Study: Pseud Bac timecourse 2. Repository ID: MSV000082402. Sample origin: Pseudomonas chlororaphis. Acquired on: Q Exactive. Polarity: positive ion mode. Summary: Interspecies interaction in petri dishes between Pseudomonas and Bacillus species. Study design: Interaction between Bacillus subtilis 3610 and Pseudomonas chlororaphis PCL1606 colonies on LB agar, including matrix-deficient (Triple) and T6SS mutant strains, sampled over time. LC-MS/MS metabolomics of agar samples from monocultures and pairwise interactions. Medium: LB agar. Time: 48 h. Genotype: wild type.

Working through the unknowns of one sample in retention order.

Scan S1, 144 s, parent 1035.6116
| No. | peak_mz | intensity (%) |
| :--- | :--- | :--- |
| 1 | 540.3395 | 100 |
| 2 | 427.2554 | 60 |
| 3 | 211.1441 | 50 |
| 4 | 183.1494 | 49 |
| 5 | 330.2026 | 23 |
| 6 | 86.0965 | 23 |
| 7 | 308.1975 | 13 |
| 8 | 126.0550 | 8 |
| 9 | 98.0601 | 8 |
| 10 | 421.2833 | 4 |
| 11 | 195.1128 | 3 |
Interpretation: Low-mass fragments fit 126.0550 C6H8NO2+, 98.0601 C5H8NO+, 86.0965 C5H12N+. Possible markers: 86.0965 (leucine or isoleucine immonium). No confident formula. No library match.

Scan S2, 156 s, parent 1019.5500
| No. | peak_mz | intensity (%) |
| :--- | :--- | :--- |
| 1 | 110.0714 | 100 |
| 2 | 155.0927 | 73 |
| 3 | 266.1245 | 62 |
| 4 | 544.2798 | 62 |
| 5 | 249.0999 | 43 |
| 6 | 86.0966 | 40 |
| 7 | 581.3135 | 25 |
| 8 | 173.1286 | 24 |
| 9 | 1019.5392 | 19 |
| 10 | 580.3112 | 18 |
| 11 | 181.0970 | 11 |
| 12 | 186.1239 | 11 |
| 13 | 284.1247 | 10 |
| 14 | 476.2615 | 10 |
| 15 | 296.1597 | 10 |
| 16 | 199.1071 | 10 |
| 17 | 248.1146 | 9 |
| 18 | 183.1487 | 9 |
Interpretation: Low-mass fragments fit 173.1286 C8H17N2O2+, 155.0927 C6H11N4O+, 110.0714 C5H8N3+, 86.0966 C5H12N+. Possible markers: 110.0714 (histidine immonium), 86.0966 (leucine or isoleucine immonium). No confident formula. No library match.

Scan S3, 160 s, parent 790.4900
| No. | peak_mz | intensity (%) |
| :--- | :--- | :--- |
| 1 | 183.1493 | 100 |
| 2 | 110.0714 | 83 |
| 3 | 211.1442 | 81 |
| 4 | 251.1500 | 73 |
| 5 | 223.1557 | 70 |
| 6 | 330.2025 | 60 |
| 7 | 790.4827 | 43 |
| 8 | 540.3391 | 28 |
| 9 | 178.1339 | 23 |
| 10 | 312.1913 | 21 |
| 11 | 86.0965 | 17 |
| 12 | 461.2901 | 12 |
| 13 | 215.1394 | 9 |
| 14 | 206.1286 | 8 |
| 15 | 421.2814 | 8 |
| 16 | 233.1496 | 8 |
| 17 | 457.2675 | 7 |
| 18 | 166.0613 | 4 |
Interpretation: Low-mass fragments fit 110.0714 C5H8N3+, 86.0965 C5H12N+. Possible markers: 110.0714 (histidine immonium), 86.0965 (leucine or isoleucine immonium). No confident formula. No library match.

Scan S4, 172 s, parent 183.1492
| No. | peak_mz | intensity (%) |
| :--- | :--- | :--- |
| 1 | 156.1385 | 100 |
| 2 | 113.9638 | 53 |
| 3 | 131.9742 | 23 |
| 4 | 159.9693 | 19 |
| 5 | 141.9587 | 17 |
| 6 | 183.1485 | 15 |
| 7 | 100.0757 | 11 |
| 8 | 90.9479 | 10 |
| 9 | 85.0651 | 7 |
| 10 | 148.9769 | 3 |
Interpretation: Ion formula C10H19N2O+; adduct and structure open. A better scan would help confirm this.

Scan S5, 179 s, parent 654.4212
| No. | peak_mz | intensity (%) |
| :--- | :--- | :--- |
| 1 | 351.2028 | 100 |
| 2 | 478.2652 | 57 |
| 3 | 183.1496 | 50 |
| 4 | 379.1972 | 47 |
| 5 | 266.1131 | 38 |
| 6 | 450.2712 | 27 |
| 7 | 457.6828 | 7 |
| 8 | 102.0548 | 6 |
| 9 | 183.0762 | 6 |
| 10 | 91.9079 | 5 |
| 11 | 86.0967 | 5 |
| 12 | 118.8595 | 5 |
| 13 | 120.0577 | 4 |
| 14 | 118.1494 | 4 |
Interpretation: Low-mass fragments fit 102.0548 C4H8NO2+, 86.0967 C5H12N+. No confident formula. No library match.

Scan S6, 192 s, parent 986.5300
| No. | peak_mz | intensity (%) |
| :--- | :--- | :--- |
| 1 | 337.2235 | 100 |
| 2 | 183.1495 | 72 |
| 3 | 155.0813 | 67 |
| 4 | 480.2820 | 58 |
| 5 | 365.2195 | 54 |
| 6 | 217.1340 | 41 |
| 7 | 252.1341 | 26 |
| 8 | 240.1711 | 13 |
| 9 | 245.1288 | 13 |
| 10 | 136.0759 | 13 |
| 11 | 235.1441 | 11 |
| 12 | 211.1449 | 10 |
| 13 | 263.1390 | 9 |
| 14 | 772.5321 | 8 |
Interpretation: Tentatively CCC(C)C(NC(=O)C1CCCN1C(=O)CNC(=O)C1CCCN1C(=O)C(Cc1ccccc1)NC(=O)C1CCCN1C(=O)C(Cc1ccc(O)cc1)NC(=O)C(N)C(C)C)C(=O)N1CCCC1C(=O)O or a related isomer (C51H71N9O11, [M+H]+).
Assigned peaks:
136.0759 C8H10NO+
155.0813 C7H11N2O2+
183.1495 C10H19N2O+
211.1449 C11H19N2O2+
217.1340 C13H17N2O+
235.1441 C13H19N2O2+
240.1711 C12H22N3O2+
245.1288 C14H17N2O2+
252.1341 C12H18N3O3+
263.1390 C14H19N2O3+

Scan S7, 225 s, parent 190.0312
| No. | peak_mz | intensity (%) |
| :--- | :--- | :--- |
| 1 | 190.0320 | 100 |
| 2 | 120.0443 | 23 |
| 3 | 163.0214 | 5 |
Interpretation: Tentative composition C10H8NOS+. This ion alone may not settle the call.
Assigned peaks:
120.0443 C7H6NO+ (loss of C3H2S)
163.0214 C9H7OS+ (loss of HCN)
190.0320 C10H8NOS+ (precursor)

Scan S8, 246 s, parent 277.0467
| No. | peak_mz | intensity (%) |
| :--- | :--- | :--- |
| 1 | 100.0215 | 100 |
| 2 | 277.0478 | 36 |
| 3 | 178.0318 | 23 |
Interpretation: Tentative composition C13H13N2OS2+.
Candidates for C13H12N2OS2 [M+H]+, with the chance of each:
C=CCN1C(=O)C(=Cc2cccc(C)n2)SC1=S, p=0.12
2-(4-carbamothioylphenyl)-N-thiophen-3-ylacetamide, NC(=S)c1ccc(CC(=O)Nc2ccsc2)cc1, p=0.03
none of these, p=0.85
Assigned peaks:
100.0215 C4H6NS+ (loss of C9H7NOS)
178.0318 C9H8NOS+ (loss of C4H5NS)
277.0478 C13H13N2OS2+ (precursor)

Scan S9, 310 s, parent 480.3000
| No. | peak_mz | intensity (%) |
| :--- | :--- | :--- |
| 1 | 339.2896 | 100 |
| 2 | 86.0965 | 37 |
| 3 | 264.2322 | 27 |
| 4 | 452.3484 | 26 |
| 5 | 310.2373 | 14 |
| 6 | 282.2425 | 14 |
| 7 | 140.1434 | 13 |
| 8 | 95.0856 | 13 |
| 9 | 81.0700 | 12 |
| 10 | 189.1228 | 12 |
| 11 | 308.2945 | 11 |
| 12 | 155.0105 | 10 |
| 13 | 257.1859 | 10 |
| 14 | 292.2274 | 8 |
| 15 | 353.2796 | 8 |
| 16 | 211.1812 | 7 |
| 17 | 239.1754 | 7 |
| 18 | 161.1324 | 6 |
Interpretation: Low-mass fragments fit 161.1324 C12H17+, 140.1434 C9H18N+, 95.0856 C7H11+, 86.0965 C5H12N+, 81.0700 C6H9+. Possible markers: 86.0965 (leucine or isoleucine immonium). No confident formula. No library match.

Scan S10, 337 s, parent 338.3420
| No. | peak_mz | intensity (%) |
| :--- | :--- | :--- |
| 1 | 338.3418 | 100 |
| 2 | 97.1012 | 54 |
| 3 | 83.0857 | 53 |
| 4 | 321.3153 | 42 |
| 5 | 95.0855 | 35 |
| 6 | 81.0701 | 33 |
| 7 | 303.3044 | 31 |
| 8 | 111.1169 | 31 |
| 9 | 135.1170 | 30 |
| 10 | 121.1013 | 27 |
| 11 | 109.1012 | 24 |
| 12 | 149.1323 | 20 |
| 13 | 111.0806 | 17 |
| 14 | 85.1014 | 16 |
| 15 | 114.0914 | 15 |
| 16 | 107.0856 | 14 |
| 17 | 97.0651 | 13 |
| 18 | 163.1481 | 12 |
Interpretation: Ion C22H44NO+, likely [M+H]+ of C22H43NO; structure open. Likely class: Fatty Acyls.
Assigned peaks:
81.0701 C6H9+
83.0857 C6H11+
85.1014 C6H13+
95.0855 C7H11+
97.0651 C6H9O+
97.1012 C7H13+
107.0856 C8H11+
109.1012 C8H13+
111.0806 C7H11O+
111.1169 C8H15+
114.0914 C6H12NO+
121.1013 C9H13+
135.1170 C10H15+
149.1323 C11H17+ (loss of C11H27NO)
163.1481 C12H19+ (loss of C10H25NO)
303.3044 C22H39+ (loss of H2O + NH3)
321.3153 C22H41O+ (loss of NH3)
338.3418 C22H44NO+ (precursor)

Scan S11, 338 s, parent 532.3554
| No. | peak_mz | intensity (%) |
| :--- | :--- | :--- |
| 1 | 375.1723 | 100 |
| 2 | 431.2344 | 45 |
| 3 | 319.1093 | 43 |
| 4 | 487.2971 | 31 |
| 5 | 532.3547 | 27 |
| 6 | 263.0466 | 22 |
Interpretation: Losses from the precursor: C2H7N to 487.2971. Formula candidates: C31H51NO4P+ (97% of fragment height). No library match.

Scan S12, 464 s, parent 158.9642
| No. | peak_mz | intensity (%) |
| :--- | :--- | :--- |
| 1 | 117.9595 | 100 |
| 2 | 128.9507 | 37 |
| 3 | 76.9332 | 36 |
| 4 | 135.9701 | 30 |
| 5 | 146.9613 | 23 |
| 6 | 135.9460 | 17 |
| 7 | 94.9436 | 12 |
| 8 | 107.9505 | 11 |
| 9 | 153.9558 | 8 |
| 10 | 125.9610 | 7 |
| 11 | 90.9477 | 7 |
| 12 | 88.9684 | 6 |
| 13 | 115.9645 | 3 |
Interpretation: Reads as inorganic or metal-containing ion.

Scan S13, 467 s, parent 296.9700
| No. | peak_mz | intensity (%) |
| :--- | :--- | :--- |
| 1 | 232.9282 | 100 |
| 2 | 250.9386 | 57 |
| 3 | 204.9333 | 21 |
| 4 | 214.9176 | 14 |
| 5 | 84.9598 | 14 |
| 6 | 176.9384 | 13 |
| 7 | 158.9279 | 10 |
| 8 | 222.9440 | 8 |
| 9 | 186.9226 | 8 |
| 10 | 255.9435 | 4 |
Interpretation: Reads as inorganic or metal-containing ion.

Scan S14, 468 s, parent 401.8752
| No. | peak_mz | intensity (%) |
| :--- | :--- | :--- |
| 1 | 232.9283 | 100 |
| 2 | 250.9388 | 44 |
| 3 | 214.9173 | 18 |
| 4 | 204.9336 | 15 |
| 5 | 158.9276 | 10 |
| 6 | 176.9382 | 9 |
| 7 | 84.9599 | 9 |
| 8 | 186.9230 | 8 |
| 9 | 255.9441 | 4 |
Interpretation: Reads as inorganic or metal-containing ion.

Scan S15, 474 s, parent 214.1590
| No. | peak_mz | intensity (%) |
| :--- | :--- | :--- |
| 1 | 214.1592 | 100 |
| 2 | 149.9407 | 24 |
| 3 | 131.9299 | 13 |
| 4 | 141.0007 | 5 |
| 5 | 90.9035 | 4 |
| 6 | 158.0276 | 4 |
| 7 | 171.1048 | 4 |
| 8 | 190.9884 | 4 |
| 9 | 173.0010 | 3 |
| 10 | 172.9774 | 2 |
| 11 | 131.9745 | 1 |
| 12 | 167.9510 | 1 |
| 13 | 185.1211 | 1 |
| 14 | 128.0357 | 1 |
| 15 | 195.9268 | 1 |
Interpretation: Reads as inorganic or metal-containing ion.

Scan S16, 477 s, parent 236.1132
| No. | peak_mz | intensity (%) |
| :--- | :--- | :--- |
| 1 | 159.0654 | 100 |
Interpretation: Tentatively triacetin, CC(=O)OCC(COC(C)=O)OC(C)=O or a related isomer (C9H14O6, [M+NH4]+). A better scan would help confirm this.
Candidates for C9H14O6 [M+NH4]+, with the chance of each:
triacetin, CC(=O)OCC(COC(C)=O)OC(C)=O, p=0.43
none of these, p=0.57
Assigned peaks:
159.0654 C7H11O4+ (loss of C2H7NO2)

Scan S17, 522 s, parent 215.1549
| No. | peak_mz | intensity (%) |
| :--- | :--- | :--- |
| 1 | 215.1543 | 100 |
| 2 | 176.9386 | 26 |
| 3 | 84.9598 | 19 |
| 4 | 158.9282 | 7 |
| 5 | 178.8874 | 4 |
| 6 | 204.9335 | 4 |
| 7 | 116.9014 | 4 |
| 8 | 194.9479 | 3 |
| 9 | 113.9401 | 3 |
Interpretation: Reads as inorganic or metal-containing ion.
